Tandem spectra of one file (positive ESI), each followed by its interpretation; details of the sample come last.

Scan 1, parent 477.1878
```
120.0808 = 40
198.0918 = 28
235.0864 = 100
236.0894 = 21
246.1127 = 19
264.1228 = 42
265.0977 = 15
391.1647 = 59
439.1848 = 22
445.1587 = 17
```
Tentative composition C23H29N2O9+. This scan alone may not settle the call. Observed at 215 s.
Peak formulas, by exact mass: 265.0977 C16H13N2O2+; 264.1228 C14H18NO4+; 246.1127 C14H16NO3+; 235.0864 C15H11N2O+; 198.0918 C13H12NO+; 120.0808 C8H10N+

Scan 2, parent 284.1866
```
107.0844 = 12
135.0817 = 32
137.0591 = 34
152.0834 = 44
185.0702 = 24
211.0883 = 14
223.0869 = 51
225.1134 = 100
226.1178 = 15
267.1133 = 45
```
Tentative composition C15H26NO4+. This scan alone may not settle the call. Observed at 218 s.

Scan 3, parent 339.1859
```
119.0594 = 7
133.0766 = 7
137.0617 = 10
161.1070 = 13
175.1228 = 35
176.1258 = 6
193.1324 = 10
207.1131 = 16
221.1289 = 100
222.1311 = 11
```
Low-mass fragments fit 161.1070 C10H13N2+, 133.0766 C8H9N2+. Observed at 234 s.

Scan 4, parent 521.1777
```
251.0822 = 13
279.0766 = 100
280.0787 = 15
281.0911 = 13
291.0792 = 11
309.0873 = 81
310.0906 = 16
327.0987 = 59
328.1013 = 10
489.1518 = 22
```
Precursor loses CH4O to 489.1518. Ranked ion formulas (unconfirmed): C25H33N2O6S2+, score 0.33. Observed at 237 s.

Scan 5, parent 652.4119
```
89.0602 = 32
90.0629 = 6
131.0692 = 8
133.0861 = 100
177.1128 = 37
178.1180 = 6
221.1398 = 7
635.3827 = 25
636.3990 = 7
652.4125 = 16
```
[M+NH4]+ of C28H58O15, probably HO-PEG14-OH, OCCOCCOCCOCCOCCOCCOCCOCCOCCOCCOCCOCCOCCOCCO. Likely class: Organooxygen compounds. Observed at 238 s.
Ranked candidates for C28H58O15 [M+NH4]+: HO-PEG14-OH, OCCOCCOCCOCCOCCOCCOCCOCCOCCOCCOCCOCCOCCOCCO: 86%; none of these: 14%
Peak formulas, by exact mass: 652.4125 precursor; 177.1128 C8H17O4+ (piece *CCOCCOCCOCCO); 133.0861 C6H13O3+ (piece *CCOCCOCCO); 89.0602 C4H9O2+ (piece *CCOCCO)

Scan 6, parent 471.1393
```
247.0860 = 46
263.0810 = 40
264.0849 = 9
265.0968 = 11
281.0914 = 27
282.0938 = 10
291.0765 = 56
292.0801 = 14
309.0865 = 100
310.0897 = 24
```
Ion C23H23N2O9+, likely [M+H]+ of C23H22N2O9; structure open. Observed at 250 s.
Peak formulas, by exact mass: 309.0865 C17H13N2O4+; 291.0765 C17H11N2O3+; 281.0914 C16H13N2O3+; 265.0968 C16H13N2O2+; 263.0810 C16H11N2O2+; 247.0860 C16H11N2O+

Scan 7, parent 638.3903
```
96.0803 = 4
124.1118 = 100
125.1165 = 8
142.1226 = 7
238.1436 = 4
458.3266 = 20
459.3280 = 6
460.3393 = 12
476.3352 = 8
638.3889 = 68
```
Precursor loses C6H12O6 to 458.3266. Low-mass fragments fit 142.1226 C8H16NO+, 124.1118 C8H14N+. Observed at 258 s.

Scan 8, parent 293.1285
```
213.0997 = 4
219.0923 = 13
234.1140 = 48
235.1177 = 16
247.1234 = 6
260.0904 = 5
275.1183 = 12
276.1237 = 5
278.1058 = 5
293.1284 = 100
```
Precursor loses H2O to 275.1183, CH2O2 to 247.1234. Observed at 271 s.

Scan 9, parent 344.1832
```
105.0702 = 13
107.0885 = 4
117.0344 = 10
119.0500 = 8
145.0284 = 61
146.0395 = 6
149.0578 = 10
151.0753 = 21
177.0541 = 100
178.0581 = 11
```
Tentative composition C18H27NNaO4+. This scan alone may not settle the call. Observed at 272 s.
Peak formulas, by exact mass: 177.0541 C10H9O3+; 151.0753 C9H11O2+; 149.0578 C7H10NaO2+; 145.0284 C9H5O2+; 119.0500 C8H7O+; 117.0344 C8H5O+; 105.0702 C8H9+

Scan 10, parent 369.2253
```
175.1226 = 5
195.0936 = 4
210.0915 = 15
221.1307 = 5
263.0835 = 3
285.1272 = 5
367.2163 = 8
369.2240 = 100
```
Tentative composition C18H34NaO6+. This scan alone may not settle the call. Observed at 274 s.

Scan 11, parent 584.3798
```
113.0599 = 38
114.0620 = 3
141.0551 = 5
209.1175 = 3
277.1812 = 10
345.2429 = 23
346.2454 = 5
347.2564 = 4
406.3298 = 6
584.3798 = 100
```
Low-mass fragments fit 141.0551 C7H9O3+, 113.0599 C6H9O2+. Observed at 284 s.

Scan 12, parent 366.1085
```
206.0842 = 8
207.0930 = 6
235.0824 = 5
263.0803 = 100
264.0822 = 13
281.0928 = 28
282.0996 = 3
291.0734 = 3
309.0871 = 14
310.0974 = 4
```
Ion C19H16N3O5+, likely [M+H]+ of C19H15N3O5; structure open. Observed at 292 s.

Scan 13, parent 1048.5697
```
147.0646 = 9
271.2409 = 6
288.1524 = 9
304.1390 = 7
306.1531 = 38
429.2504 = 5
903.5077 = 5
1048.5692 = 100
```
Tentative composition C51H86NO21+. Observed at 302 s.

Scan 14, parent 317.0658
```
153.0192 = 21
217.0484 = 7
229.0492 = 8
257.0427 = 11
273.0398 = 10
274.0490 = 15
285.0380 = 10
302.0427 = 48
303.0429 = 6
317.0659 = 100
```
Ion formula C16H13O7+; adduct and structure open. Likely class: Flavonoids. This scan alone may not settle the call. Observed at 304 s.
Peak formulas, by exact mass: 317.0659 precursor; 302.0427 C15H10O7+•; 273.0398 C14H9O6+ loss of C2H4O; 229.0492 C13H9O4+ loss of C3H4O3; 153.0192 C7H5O4+

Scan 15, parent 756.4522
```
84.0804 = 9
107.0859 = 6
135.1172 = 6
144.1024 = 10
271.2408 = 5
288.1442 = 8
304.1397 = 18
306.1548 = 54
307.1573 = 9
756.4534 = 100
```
Low-mass fragments fit 144.1024 C7H14NO2+, 135.1172 C10H15+, 107.0859 C8H11+, 84.0804 C5H10N+. Possible markers: 84.0804 (lysine or pipecolate immonium). Ranked ion formulas (unconfirmed): C37H67NNaO13+, score 0.11. Observed at 307 s.

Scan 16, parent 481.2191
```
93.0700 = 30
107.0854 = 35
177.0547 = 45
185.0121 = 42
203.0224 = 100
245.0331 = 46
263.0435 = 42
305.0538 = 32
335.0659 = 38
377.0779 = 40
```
Low-mass fragments fit 107.0854 C8H11+, 93.0700 C7H9+. Observed at 311 s.

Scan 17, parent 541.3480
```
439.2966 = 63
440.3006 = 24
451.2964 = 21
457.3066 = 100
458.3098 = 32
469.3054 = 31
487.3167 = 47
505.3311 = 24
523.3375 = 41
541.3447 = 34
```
Ion C28H49N2O8+, likely [M+H]+ of C28H48N2O8; structure open. Observed at 316 s.
Peak formulas, by exact mass: 541.3447 precursor; 523.3375 C28H47N2O7+ loss of H2O; 487.3167 C28H43N2O5+ loss of 3 H2O; 469.3054 C28H41N2O4+ loss of H8O4; 457.3066 C27H41N2O4+ loss of CH8O4; 451.2964 C28H39N2O3+ loss of H10O5; 439.2966 C27H39N2O3+

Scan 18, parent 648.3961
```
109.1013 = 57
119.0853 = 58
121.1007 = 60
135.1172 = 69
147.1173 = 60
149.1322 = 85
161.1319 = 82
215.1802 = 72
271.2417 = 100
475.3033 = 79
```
Tentatively Lyciumoside I, C=CC(C)(CCC=C(C)CCC=C(C)CCC=C(C)COC1OC(CO)C(O)C(O)C1O)OC1OC(CO)C(O)C(O)C1O or a related isomer (C32H54O12, [M+NH4]+). Likely class: Prenol lipids. Observed at 321 s.
Peak formulas, by exact mass: 271.2417 C20H31+; 215.1802 C16H23+; 161.1319 C12H17+; 149.1322 C11H17+; 147.1173 C11H15+; 135.1172 C10H15+; 121.1007 C9H13+; 119.0853 C9H11+; 109.1013 C8H13+

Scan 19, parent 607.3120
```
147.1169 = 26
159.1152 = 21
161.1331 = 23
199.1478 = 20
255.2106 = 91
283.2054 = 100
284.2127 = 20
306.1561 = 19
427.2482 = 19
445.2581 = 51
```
Tentative composition C32H47O11+. Observed at 322 s.
Peak formulas, by exact mass: 445.2581 C26H37O6+; 427.2482 C26H35O5+; 284.2127 C20H28O+•; 283.2054 C20H27O+; 255.2106 C19H27+; 199.1478 C15H19+; 161.1331 C12H17+; 147.1169 C11H15+

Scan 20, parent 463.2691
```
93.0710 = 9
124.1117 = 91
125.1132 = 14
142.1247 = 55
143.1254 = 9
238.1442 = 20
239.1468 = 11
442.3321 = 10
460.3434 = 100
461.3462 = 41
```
Low-mass fragments fit 124.1117 C8H14N+. Observed at 324 s.

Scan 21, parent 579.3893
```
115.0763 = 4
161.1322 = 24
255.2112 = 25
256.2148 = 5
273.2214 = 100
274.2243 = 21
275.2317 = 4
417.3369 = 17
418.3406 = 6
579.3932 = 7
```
[M+H]+ of C33H54O8; probably Timosaponin a1, CC1CCC2(OC1)OC1CC3C4CCC5CC(OC6OC(CO)C(O)C(O)C6O)CCC5(C)C4CCC3(C)C1C2C or a near isomer. Observed at 333 s.
Ranked candidates: Timosaponin a1, CC1CCC2(OC1)OC1CC3C4CCC5CC(OC6OC(CO)C(O)C(O)C6O)CCC5(C)C4CCC3(C)C1C2C as [M+H]+: 18%; Asparagoside B, CC(CCC1(O)OC2CC3C4CCC5CC(O)CCC5(C)C4CCC3(C)C2C1C)COC1OC(CO)C(O)C(O)C1O as [M+H-H2O]+: 7%; none of these: 75%
Peak formulas, by exact mass: 579.3932 precursor; 417.3369 C27H45O3+; 273.2214 C19H29O+; 255.2112 C19H27+; 161.1322 C12H17+

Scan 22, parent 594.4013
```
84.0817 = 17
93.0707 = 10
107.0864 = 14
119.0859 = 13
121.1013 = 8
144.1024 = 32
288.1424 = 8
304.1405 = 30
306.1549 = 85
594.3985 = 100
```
Low-mass fragments fit 144.1024 C7H14NO2+, 121.1013 C9H13+, 119.0859 C9H11+. Observed at 337 s.

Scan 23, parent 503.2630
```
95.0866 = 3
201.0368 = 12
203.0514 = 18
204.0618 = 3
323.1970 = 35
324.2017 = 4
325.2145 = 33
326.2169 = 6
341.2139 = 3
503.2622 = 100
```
Ion C26H40NaO8+, likely [M+Na]+ of C26H40O8; structure open. Observed at 341 s.

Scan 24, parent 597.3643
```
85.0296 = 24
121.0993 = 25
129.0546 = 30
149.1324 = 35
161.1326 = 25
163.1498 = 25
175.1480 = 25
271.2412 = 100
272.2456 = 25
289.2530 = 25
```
Ion formula C32H53O10+; adduct and structure open. Observed at 344 s.

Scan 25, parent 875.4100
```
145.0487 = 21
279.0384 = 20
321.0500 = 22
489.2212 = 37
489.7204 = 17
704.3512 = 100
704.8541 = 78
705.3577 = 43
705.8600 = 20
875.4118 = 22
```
No confident match or formula. Observed at 351 s.

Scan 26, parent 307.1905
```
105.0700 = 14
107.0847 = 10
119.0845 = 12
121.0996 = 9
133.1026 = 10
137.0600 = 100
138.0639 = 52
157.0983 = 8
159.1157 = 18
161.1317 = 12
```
Tentative composition C18H27O4+. This scan alone may not settle the call. Observed at 356 s.
Peak formulas, by exact mass: 137.0600 C8H9O2+; 107.0847 C8H11+; 105.0700 C8H9+

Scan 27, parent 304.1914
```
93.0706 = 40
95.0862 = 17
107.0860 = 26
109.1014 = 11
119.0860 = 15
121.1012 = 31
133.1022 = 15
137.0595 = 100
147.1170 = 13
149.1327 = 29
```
Tentative composition C18H26NO3+. Observed at 357 s.
Peak formulas, by exact mass: 149.1327 C11H17+; 147.1170 C11H15+; 137.0595 C8H9O2+; 133.1022 C10H13+; 121.1012 C9H13+; 119.0860 C9H11+; 109.1014 C8H13+; 107.0860 C8H11+; 95.0862 C7H11+; 93.0706 C7H9+

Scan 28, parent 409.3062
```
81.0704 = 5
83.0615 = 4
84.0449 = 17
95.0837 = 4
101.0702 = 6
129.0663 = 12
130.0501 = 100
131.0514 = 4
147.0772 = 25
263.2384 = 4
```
Tentatively the lipid FA 18:2 amide of glutamine (C23H40N2O4, [M+H]+). Observed at 433 s.
Peak formulas, by exact mass: 263.2384 C18H31O+; 147.0772 C5H11N2O3+; 130.0501 C5H8NO3+; 129.0663 C5H9N2O2+; 101.0702 C4H9N2O+; 84.0449 C4H6NO+; 81.0704 C6H9+

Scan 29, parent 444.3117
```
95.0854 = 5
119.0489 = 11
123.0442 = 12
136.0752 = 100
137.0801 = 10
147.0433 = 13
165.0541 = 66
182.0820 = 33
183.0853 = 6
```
Tentatively the lipid FA 18:2 amide of tyrosine (C27H41NO4, [M+H]+). Observed at 471 s.
Peak formulas, by exact mass: 182.0820 C9H12NO3+; 165.0541 C9H9O3+; 147.0433 C9H7O2+; 136.0752 C8H10NO+; 123.0442 C7H7O2+; 119.0489 C8H7O+; 95.0854 C7H11+

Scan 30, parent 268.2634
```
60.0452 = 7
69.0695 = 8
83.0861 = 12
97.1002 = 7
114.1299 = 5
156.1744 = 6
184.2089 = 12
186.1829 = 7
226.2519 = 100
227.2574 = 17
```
Tentative composition C17H34NO+. The call may need more than this one scan. Observed at 487 s.

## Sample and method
Source given for the study: food metagenome
MS platform: maXis
Sample: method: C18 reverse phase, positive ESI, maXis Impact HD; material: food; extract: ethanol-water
Study: GFOP - Food - Plate1-26;28
